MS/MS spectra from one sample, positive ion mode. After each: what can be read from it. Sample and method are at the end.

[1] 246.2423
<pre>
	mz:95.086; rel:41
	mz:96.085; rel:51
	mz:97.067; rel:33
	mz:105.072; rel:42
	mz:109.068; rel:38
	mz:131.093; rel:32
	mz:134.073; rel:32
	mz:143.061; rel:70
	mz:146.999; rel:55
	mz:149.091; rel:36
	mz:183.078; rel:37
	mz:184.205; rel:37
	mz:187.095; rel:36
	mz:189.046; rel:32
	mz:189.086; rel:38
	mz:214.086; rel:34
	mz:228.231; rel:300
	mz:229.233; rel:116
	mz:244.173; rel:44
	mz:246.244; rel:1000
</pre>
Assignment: Composition C14H32NO2+; not identified further. This scan alone may not settle the call. Retention 256 s.

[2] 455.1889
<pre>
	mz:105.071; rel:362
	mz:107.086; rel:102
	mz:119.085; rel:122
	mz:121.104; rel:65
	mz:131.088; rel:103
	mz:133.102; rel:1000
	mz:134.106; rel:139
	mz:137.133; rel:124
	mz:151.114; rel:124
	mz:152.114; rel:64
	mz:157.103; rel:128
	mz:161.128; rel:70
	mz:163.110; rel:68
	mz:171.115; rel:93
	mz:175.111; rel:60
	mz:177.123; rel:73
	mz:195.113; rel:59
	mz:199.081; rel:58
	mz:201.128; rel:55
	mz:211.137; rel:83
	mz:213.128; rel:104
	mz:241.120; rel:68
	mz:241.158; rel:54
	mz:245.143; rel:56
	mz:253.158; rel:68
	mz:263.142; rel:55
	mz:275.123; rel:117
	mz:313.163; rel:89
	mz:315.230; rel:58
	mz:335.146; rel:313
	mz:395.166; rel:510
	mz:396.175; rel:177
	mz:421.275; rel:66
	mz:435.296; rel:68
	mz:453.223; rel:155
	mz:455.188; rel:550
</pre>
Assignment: Likely formula C20H32O10 ([M+Na]+, ion C20H32NaO10+). This scan alone may not settle the call. Estimated probability 0.77. Retention 287 s.

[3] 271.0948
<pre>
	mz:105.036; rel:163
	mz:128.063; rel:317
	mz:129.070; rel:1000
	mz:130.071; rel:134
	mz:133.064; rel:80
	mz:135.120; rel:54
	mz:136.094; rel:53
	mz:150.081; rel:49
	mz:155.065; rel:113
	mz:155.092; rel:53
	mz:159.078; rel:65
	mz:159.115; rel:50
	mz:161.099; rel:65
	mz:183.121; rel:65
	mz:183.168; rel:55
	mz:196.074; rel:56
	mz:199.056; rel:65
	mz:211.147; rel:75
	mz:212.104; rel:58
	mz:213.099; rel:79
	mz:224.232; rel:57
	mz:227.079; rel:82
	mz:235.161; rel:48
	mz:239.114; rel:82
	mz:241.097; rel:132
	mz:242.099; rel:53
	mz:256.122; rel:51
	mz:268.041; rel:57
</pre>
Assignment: Likely formula C14H16O4 ([M+Na]+, ion C14H16NaO4+). This scan alone may not settle the call. Estimated probability 0.89. Retention 290 s.
Structure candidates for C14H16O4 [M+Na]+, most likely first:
- [(E)-2-acetyloxy-4-phenylbut-3-enyl] acetate, CC(=O)OCC(C=Cc1ccccc1)OC(C)=O, p=0.10
- (1-acetyloxy-1-phenylbut-3-en-2-yl) acetate, C=CC(OC(C)=O)C(OC(C)=O)c1ccccc1, p=0.03
- none of these, p=0.87

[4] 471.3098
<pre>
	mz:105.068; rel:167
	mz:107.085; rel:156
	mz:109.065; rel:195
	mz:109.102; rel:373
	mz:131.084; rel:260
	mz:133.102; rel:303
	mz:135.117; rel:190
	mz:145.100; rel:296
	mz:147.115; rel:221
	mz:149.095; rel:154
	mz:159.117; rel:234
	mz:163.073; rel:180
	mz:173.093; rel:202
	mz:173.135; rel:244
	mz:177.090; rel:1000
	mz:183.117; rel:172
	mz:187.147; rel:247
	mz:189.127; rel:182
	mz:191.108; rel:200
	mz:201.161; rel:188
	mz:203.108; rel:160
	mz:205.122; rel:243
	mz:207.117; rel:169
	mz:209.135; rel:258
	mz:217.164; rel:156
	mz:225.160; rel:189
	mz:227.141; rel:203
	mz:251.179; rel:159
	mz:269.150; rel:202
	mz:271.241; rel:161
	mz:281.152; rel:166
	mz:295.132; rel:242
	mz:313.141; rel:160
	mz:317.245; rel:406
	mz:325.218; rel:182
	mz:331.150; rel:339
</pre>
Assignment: Fragments: 205.122 C13H17O2+, 159.117 C12H15+, 145.100 C11H13+, 133.102 C10H13+. Ion formula probably C29H43O5+. Retention 288 s.

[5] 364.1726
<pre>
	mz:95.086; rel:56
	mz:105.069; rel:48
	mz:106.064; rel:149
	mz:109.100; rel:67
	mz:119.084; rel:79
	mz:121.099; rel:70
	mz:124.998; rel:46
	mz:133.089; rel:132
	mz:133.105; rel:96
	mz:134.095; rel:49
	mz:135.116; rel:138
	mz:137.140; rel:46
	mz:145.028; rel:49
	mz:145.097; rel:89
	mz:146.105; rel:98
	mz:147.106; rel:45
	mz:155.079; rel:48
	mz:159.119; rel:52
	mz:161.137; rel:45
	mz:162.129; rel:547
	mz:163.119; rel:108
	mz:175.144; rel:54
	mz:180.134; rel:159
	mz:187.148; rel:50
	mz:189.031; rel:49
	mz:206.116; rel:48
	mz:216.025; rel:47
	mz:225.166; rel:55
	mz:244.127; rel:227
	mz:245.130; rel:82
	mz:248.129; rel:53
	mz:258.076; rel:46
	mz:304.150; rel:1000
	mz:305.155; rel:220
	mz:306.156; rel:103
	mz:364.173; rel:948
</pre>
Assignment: Ion formula probably C17H27NNaO6+. This scan alone may not settle the call. Retention 286 s.

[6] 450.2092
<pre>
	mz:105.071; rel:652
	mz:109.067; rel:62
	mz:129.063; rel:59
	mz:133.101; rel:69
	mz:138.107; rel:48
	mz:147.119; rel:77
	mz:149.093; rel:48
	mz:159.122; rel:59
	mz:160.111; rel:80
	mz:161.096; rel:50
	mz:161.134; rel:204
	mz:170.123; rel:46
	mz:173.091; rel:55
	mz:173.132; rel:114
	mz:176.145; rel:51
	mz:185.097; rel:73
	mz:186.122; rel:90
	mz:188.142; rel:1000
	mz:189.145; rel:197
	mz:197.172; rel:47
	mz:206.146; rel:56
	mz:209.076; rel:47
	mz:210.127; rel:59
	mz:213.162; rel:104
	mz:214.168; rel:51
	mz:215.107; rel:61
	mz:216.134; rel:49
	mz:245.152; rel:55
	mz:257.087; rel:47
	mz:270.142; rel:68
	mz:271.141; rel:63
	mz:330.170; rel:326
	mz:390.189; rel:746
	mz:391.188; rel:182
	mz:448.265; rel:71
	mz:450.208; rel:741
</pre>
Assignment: Losses from the precursor: C2H4O2 to 390.189. By mass alone: 173.132 C13H17+, 160.111 C11H14N+, 133.101 C10H13+, 105.071 C8H9+. Retention 303 s.

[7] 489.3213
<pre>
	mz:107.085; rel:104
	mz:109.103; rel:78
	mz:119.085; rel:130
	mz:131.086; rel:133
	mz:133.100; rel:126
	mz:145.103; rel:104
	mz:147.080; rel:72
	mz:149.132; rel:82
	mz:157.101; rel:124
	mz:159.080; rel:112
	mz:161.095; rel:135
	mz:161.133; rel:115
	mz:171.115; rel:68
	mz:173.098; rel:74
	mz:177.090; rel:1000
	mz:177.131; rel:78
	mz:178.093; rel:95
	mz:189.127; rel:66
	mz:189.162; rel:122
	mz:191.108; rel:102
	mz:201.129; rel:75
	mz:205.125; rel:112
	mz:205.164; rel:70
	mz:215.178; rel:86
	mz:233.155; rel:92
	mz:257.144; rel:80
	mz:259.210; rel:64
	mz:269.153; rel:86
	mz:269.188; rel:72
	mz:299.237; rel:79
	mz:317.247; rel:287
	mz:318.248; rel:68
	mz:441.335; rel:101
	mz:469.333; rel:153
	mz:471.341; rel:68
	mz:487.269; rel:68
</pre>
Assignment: Ion formula probably C29H45O6+. This scan alone may not settle the call. Estimated probability 0.75. Retention 288 s.
Structure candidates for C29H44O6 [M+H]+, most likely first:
- CC(=O)OC1CC(=O)OC(C)(C)C2CCC3(C)C(CCC4C(C5(C)CCC(=O)O5)CCC43C)C12C, p=0.13
- none of these, p=0.87

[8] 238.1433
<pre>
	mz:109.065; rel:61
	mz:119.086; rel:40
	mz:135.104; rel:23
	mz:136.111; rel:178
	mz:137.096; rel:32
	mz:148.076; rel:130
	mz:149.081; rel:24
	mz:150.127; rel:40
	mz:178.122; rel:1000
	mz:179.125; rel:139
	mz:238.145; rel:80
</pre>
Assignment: Losses from the precursor: C2H4O2 to 178.122. Main product ions: 178.122 C11H16NO+, 136.111 C9H14N+. Likely formula C13H19NO3 ([M+H]+, ion C13H20NO3+). Estimated probability 0.86. Retention 281 s.

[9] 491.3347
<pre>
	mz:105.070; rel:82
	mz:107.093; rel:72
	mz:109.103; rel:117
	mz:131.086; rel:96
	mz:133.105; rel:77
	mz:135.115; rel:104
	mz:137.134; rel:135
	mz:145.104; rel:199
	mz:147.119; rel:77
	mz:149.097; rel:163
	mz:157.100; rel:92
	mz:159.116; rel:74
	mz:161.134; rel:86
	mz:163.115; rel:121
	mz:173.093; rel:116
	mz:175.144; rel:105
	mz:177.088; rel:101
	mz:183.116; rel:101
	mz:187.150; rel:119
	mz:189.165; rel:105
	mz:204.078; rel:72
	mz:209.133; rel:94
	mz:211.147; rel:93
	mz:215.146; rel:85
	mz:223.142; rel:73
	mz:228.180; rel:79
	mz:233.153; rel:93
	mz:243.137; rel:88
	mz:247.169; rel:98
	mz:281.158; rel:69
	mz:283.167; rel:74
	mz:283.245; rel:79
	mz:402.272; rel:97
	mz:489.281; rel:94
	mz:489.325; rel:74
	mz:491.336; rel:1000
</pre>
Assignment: Fragment formulas: 247.169 C16H23O2+, 209.133 C16H17+, 131.086 C10H11+. Ion formula probably C29H47O6+. Retention 297 s.

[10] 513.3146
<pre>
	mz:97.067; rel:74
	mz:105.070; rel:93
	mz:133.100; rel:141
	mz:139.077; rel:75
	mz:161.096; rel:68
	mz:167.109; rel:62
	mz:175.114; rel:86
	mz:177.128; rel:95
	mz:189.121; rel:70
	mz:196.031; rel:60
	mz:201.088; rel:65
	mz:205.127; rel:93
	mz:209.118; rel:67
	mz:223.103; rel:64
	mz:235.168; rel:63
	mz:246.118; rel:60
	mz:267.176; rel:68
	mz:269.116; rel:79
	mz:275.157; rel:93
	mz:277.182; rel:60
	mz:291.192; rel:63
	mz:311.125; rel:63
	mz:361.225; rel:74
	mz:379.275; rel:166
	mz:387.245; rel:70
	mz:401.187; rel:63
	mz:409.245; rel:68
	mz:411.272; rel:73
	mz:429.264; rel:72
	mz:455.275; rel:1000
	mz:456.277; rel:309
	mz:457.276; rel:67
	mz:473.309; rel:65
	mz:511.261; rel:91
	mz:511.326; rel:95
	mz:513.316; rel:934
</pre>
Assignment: By mass alone: 133.100 C10H13+, 105.070 C8H9+. Retention 282 s.

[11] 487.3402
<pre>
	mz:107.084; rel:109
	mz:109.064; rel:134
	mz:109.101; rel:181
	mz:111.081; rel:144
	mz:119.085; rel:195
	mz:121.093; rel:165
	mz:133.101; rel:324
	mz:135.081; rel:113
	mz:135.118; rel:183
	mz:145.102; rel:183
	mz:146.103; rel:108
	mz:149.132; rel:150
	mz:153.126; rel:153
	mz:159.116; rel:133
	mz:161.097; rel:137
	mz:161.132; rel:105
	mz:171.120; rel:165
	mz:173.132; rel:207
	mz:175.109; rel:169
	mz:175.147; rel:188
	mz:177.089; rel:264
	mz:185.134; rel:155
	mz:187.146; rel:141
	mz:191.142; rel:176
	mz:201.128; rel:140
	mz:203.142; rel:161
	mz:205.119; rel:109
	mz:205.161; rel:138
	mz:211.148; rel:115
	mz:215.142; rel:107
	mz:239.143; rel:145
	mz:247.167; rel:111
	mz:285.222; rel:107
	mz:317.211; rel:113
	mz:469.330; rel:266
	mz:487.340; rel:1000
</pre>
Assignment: Losses from the precursor: H2O to 469.330. Assigned ions: 469.330 C30H45O4+, 133.101 C10H13+. Composition C30H47O5+; not identified further. Retention 265 s.

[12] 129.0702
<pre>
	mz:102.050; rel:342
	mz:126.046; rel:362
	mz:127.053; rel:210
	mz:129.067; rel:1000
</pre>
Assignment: Ion formula probably C10H9+. This scan alone may not settle the call. Retention 284 s.

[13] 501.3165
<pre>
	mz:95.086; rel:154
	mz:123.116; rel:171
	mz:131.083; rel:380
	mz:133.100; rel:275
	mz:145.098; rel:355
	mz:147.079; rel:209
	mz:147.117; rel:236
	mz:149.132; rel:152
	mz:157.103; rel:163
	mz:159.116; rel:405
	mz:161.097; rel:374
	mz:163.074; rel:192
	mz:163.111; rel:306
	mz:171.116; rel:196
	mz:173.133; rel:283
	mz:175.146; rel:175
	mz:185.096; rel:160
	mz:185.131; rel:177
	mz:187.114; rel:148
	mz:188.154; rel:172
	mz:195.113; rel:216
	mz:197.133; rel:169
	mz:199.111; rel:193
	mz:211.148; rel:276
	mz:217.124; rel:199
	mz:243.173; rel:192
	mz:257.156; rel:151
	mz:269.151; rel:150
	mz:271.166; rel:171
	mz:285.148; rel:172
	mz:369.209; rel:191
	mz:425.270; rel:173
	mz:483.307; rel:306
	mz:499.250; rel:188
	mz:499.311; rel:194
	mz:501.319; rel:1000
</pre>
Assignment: Losses from the precursor: H2O to 483.307. Ion formula probably C28H46NaO6+. This scan alone may not settle the call. Estimated probability 0.77. Retention 255 s.

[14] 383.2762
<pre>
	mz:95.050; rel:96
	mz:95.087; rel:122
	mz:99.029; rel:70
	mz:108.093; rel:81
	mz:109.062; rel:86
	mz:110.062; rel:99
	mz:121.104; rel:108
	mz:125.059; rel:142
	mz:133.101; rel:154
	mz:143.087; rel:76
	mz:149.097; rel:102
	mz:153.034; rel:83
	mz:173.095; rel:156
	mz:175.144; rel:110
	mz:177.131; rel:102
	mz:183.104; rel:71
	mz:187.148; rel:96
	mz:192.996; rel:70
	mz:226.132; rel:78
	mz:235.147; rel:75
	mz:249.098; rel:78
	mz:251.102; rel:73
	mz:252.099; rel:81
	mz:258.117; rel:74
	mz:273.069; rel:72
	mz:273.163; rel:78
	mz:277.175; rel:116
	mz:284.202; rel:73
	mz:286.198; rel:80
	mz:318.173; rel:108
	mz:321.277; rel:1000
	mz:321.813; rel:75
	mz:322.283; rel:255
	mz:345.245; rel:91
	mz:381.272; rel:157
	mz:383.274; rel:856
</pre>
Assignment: By mass alone: 149.097 C10H13O+, 133.101 C10H13+. Retention 273 s.

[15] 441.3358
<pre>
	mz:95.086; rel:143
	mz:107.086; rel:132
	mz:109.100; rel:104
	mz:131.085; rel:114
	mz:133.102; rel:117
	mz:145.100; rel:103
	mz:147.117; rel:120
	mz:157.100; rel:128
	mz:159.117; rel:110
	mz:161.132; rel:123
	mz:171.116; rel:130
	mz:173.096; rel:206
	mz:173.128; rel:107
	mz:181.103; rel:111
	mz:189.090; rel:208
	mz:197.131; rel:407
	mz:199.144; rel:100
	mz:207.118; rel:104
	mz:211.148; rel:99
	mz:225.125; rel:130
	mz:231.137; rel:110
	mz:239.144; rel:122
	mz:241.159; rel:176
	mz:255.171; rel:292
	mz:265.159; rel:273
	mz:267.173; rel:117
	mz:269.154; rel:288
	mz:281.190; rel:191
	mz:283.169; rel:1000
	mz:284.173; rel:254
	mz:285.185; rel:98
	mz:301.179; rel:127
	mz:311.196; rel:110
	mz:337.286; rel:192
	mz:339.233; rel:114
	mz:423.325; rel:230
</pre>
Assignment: Losses from the precursor: H2O to 423.325. Ion formula probably C29H45O3+. This scan alone may not settle the call. Estimated probability 0.89. Retention 282 s.

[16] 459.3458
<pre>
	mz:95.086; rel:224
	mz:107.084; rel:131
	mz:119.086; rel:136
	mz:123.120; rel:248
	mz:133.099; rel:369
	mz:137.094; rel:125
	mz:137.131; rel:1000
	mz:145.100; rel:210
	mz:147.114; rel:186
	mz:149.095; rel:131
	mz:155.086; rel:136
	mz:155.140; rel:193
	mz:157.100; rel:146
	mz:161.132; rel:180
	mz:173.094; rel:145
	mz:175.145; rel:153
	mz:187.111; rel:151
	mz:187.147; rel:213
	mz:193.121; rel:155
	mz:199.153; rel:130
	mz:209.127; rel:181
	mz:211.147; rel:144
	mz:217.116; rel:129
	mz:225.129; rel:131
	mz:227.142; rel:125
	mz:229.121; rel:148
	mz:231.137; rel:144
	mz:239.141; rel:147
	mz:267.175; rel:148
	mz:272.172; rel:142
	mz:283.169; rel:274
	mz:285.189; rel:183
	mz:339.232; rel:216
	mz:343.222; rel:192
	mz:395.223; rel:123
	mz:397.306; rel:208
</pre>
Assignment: Fragment formulas: 161.132 C12H17+, 95.086 C7H11+. Ion formula probably C29H47O4+. Much of the strong signal is not assigned to this ion. Retention 282 s.

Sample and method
Source: Atta texana
Mass spectrometer: maXis
Extract: dichloromethane-methanol (2:1)
Setting: fungus garden layer D
Method: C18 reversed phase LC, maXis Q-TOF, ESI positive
Material: fungus garden
Dataset: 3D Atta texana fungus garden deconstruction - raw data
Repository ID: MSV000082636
